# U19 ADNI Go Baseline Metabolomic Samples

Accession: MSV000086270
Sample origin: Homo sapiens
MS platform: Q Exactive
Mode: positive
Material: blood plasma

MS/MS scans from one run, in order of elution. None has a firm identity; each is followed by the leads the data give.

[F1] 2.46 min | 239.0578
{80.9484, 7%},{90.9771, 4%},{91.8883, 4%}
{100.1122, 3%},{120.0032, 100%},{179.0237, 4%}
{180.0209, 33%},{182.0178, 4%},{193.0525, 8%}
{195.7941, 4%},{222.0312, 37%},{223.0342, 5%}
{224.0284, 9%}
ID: Ion formula probably C11H12ClN2O2+. This spectrum alone may not be enough to confirm it. Some main peaks are unassigned, so the spectrum may be mixed.

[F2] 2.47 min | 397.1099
{60.0903, 5%},{80.9483, 13%},{89.9810, 6%}
{93.1045, 6%},{138.1426, 7%},{152.8739, 6%}
{164.1473, 7%},{221.0780, 100%} C10H14NaO4+,{222.0814, 19%}
{226.0896, 7%},{235.1821, 7%},{235.8777, 8%}
{262.0062, 22%},{280.1445, 7%},{344.6876, 8%}
{385.6638, 7%},{397.1101, 15%} C16H22NaO10+ (precursor)
ID: Ion formula probably C16H22NaO10+.

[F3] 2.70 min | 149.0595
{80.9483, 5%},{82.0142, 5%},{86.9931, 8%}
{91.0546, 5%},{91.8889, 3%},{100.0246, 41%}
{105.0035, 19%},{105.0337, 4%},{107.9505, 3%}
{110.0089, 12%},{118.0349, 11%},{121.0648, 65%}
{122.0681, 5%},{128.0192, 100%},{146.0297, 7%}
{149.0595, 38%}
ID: Composition C9H9O2+; not identified further. Possibly formed in the source. Some main peaks are unassigned, so the spectrum may be mixed.

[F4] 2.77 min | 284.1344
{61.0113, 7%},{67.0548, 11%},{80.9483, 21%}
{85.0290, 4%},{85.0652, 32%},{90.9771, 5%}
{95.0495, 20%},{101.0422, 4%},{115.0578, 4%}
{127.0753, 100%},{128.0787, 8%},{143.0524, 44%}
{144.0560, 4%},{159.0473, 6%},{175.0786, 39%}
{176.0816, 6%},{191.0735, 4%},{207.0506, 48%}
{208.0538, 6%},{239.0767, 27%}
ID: Losses from the precursor: C2H7N to 239.0767. Fragments with one fitting formula: 85.0652 C5H9O+. No confident formula. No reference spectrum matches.

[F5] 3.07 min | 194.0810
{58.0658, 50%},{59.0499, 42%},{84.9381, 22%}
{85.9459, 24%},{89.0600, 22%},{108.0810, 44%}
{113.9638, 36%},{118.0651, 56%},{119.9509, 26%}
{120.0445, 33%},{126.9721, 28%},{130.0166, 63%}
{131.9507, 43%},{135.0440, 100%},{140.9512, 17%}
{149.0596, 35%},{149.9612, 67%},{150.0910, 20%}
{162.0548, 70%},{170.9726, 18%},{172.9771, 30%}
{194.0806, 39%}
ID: Likely formula C10H11NO3 ([M+H]+, ion C10H12NO3+).

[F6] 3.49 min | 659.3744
{76.0398, 90%} C2H6NO2+,{107.0858, 11%} C8H11+,{121.1012, 9%} C9H13+
{141.0181, 16%} C6H5O4+,{145.1010, 10%} C11H13+,{147.1166, 13%} C11H15+
{158.0809, 26%} C7H12NO3+,{159.1167, 15%} C12H15+,{161.1322, 15%} C12H17+
{199.1478, 11%} C15H19+,{209.1322, 9%} C16H17+,{213.1635, 12%} C16H21+
{319.2416, 27%} C24H31+,{320.2443, 11%},{337.2520, 52%} C24H33O+
{338.2562, 19%},{355.2628, 12%} C24H35O2+,{412.2840, 90%}
{413.2879, 25%},{430.2944, 100%} C26H40NO4+,{431.2983, 36%}
{448.3050, 31%} C26H42NO5+
ID: Tentatively CC(CCC(=O)NCC(=O)O)C1CCC2C3C(O)CC4CC(OC5OC(C(=O)O)C(O)C(O)C5O)CCC4(C)C3CC(O)C12C or a related isomer (C32H51NO12, [M+NH4]+).
Ranked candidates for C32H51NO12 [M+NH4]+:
  0.05 CC(CCC(=O)NCC(=O)O)C1CCC2C3CCC4CC(OC5OC(C(=O)O)C(O)C(O)C5O)CC(O)C4(C)C3CC(O)C12C
  0.04 CC(CCC(=O)NCC(=O)O)C1CCC2C3C(O)CC4CC(OC5OC(C(=O)O)C(O)C(O)C5O)CCC4(C)C3CC(O)C12C
  0.03 CC(CCC(=O)NCC(=O)O)C1CCC2C3C(OC4OC(C(=O)O)C(O)C(O)C4O)C(O)C4CC(O)CCC4(C)C3CCC12C (in silico)
  0.88 other
